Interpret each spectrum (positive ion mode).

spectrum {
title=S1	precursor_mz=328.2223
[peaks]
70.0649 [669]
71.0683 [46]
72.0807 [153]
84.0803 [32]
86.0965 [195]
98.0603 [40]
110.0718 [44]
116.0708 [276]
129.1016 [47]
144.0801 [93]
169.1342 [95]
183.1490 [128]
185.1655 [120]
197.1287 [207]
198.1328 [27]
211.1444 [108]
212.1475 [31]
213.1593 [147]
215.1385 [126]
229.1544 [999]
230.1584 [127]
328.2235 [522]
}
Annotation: Tentatively Diprotin B, CC(C)CC(NC(=O)C1CCCN1C(=O)C(N)C(C)C)C(=O)O or a related isomer (C16H29N3O4, [M+H]+). Class: Carboxylic acids and derivatives. Confidence 0.52. tR 65 s.
Ranked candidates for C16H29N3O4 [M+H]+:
0.30 Diprotin B, CC(C)CC(NC(=O)C1CCCN1C(=O)C(N)C(C)C)C(=O)O
0.11 CCC(C)C(NC(=O)C1CCCN1C(=O)C(N)C(C)C)C(=O)O
0.59 something else

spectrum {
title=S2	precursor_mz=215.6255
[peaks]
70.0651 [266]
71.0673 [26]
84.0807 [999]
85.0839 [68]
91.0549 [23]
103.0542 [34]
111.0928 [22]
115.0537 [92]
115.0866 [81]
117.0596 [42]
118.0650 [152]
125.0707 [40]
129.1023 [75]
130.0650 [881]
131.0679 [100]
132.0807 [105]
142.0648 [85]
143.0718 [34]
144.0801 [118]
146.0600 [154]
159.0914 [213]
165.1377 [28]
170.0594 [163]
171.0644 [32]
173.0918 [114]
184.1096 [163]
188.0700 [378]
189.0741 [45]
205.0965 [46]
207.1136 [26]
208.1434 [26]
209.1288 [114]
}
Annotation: No formula scored well. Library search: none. tR 68 s.

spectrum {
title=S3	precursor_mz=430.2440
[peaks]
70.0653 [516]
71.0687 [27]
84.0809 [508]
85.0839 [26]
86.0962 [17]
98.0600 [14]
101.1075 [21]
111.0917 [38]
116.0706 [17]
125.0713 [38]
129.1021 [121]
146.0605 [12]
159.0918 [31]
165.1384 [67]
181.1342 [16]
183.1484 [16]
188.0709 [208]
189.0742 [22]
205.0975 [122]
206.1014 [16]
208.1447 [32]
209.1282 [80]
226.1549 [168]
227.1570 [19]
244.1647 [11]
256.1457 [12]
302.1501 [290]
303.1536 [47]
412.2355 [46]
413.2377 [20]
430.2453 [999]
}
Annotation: Likely NCCCCC(N)C(=O)N1CCCC1C(=O)NC(Cc1c[nH]c2ccccc12)C(=O)O or a close isomer (C22H31N5O4, [M+H]+). Class: Carboxylic acids and derivatives. Confidence 0.75. tR 69 s.
Ranked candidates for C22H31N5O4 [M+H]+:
0.75 NCCCCC(N)C(=O)N1CCCC1C(=O)NC(Cc1c[nH]c2ccccc12)C(=O)O
0.25 something else

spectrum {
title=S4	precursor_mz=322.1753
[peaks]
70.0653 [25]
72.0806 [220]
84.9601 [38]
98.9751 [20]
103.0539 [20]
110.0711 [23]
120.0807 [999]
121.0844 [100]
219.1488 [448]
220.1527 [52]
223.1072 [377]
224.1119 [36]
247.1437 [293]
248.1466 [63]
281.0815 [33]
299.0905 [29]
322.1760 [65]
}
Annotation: Neutral losses: C2H5NO2 to 247.1437. Likely Val-Phe-Gly, CC(C)C(N)C(=O)NC(Cc1ccccc1)C(=O)NCC(=O)O or a close isomer (C16H23N3O4, [M+H]+). Class: Polypeptides. Confidence 0.78. tR 76 s.
Ranked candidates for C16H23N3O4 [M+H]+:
0.78 Val-Phe-Gly, CC(C)C(N)C(=O)NC(Cc1ccccc1)C(=O)NCC(=O)O
0.22 something else

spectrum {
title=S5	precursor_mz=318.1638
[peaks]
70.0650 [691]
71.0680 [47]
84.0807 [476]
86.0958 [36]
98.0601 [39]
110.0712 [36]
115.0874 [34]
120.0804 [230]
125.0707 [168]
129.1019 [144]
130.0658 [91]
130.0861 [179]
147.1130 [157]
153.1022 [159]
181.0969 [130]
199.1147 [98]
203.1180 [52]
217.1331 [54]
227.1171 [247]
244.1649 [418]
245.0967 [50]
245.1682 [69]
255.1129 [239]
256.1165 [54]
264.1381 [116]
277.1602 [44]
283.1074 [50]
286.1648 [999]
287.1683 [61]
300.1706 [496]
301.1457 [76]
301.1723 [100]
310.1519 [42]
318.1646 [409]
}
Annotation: Neutral losses: C2H2O3 to 244.1649. By mass alone: 153.1022 C8H13N2O+, 147.1130 C6H15N2O2+, 130.0861 C6H12NO2+, 129.1019 C6H13N2O+, 125.0707 C6H9N2O+, 84.0807 C5H10N+, 70.0650 C4H8N+. Possible markers: 84.0807 (lysine or pipecolate immonium), 70.0650 (proline immonium). No formula scored well. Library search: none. tR 87 s.

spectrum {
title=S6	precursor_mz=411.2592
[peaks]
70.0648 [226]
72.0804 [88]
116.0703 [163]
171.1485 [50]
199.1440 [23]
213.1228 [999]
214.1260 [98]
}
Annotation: Likely CC(C)C(N)C(=O)NC(C(=O)N1CCCC1C(=O)N1CCCC1C(=O)O)C(C)C or a close isomer (C20H34N4O5, [M+H]+). Class: Polypeptides. Confidence 0.76. tR 88 s.
Ranked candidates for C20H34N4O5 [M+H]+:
0.76 CC(C)C(N)C(=O)NC(C(=O)N1CCCC1C(=O)N1CCCC1C(=O)O)C(C)C
0.24 something else

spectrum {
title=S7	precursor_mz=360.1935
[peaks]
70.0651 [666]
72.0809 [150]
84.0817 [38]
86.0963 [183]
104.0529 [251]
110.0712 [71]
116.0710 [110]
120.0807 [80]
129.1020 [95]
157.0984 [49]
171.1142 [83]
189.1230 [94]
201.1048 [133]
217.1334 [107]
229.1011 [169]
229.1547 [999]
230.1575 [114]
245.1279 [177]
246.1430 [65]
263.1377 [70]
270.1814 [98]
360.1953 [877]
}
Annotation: Ion C16H30N3O4S+, likely [M+H]+ of C16H29N3O4S; structure open. Confidence 0.75. tR 92 s.
Ranked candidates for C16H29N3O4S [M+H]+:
0.19 Met-Pro-Ile, CCC(C)C(NC(=O)C1CCCN1C(=O)C(N)CCSC)C(=O)O
0.08 Met-Pro-Leu, CSCCC(N)C(=O)N1CCCC1C(=O)NC(CC(C)C)C(=O)O
0.07 Met-Ile-Pro, CCC(C)C(NC(=O)C(N)CCSC)C(=O)N1CCCC1C(=O)O
0.03 Met-Leu-Pro, CSCCC(N)C(=O)NC(CC(C)C)C(=O)N1CCCC1C(=O)O
0.63 something else

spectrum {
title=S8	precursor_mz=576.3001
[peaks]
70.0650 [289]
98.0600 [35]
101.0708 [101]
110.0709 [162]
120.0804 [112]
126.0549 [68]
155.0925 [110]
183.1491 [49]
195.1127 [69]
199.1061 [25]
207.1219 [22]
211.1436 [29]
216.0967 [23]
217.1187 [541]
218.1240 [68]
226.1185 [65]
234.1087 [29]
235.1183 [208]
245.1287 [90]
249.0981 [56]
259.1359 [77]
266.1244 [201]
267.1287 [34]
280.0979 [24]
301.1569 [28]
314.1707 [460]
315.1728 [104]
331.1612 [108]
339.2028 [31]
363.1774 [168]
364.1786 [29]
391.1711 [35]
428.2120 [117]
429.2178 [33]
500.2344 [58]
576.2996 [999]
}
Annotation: By mass alone: 155.0925 C6H11N4O+, 126.0549 C6H8NO2+, 110.0709 C5H8N3+, 101.0708 C4H9N2O+, 98.0600 C5H8NO+, 70.0650 C4H8N+. Possible markers: 110.0709 (histidine immonium), 70.0650 (proline immonium). No formula scored well. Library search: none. tR 110 s.

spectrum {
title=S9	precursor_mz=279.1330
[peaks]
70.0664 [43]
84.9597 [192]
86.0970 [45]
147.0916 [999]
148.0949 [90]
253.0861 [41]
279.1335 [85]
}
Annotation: Neutral losses: C5H8O4 to 147.0916. Likely alpha-ribazole, Cc1cc2ncn(C3OC(CO)C(O)C3O)c2cc1C (C14H18N2O4, [M+H]+). Class: Nucleoside and nucleotide analogues. Confidence 0.81. tR 110 s.
Ranked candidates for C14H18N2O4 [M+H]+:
0.81 alpha-ribazole, Cc1cc2ncn(C3OC(CO)C(O)C3O)c2cc1C
0.19 something else

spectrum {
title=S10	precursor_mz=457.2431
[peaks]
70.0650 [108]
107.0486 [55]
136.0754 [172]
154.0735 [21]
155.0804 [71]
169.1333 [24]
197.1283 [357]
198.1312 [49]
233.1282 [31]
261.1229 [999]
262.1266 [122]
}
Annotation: Tentatively Mabetailiamide, CC(C)C1NC(=O)C2CCCN2C(=O)C(Cc2ccc(O)cc2)NC(=O)C2CCCN2C1=O or a related isomer (C24H32N4O5, [M+H]+). Class: Carboxylic acids and derivatives. Confidence 0.60. tR 110 s.
Ranked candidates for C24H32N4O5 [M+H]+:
0.60 Mabetailiamide, CC(C)C1NC(=O)C2CCCN2C(=O)C(Cc2ccc(O)cc2)NC(=O)C2CCCN2C1=O
0.40 something else

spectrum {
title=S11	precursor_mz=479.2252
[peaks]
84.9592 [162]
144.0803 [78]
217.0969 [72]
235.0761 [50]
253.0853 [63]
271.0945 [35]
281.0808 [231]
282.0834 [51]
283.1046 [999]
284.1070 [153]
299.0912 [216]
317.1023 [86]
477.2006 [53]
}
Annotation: Tentatively Mabetailiamide, CC(C)C1NC(=O)C2CCCN2C(=O)C(Cc2ccc(O)cc2)NC(=O)C2CCCN2C1=O or a related isomer (C24H32N4O5, [M+Na]+). Class: Carboxylic acids and derivatives. Another ion of the same compound would help confirm this. Confidence 0.55. tR 112 s.

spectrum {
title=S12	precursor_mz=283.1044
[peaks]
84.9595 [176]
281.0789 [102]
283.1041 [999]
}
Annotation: The ion is C14H16N2NaO3+. May be an in-source fragment. tR 112 s.

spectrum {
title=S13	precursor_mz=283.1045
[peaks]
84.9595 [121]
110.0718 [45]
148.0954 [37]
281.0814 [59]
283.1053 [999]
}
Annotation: The ion is C14H16N2NaO3+. Another ion of the same compound would help confirm this. tR 115 s.

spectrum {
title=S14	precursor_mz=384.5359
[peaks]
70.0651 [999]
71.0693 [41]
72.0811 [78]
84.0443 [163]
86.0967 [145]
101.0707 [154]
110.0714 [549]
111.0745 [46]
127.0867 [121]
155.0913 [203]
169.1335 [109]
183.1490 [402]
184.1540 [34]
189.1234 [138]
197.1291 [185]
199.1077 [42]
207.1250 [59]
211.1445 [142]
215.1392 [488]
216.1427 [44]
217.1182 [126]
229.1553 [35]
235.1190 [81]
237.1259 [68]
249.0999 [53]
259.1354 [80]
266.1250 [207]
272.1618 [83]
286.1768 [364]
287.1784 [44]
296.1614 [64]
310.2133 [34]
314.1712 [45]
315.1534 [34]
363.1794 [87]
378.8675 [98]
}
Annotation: By mass alone: 169.1335 C9H17N2O+, 127.0867 C6H11N2O+, 110.0714 C5H8N3+, 101.0707 C4H9N2O+, 86.0967 C5H12N+, 84.0443 C4H6NO+, 72.0811 C4H10N+, 70.0651 C4H8N+. Possible markers: 110.0714 (histidine immonium), 84.0443 (glutamate or glutamine fragment), 70.0651 (proline immonium). No formula scored well. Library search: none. tR 116 s.

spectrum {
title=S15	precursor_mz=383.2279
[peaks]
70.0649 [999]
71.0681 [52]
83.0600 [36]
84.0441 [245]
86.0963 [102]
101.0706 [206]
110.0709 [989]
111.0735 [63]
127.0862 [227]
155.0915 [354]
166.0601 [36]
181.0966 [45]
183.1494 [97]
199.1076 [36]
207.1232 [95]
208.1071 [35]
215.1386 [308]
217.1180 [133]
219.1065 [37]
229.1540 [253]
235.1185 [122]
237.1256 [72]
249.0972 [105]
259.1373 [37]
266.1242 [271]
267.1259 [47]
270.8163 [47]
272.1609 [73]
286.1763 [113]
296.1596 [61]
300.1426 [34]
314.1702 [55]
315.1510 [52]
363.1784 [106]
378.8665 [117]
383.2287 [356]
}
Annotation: Ion formula probably C18H31N4O5+. Confidence 0.59. tR 127 s.

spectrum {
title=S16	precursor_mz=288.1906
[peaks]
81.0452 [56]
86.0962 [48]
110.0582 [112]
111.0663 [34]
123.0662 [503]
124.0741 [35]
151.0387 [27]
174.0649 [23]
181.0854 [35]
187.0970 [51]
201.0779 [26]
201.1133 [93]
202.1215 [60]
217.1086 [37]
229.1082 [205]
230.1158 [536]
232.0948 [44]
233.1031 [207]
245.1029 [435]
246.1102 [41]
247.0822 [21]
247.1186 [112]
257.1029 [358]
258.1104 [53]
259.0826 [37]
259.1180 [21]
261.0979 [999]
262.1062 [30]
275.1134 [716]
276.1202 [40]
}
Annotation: Ion formula probably C13H26N3O4+. Much of the strong signal is not assigned to this ion. tR 128 s.

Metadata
Organism or sample type: Burkholderia
Acquired on: impact
Strain: Burkholderia multivorans CF-2
Extract: solid-phase extraction
Medium: LB
Time: 48 h
Study: Burkholderia trimethoprim LB
Repository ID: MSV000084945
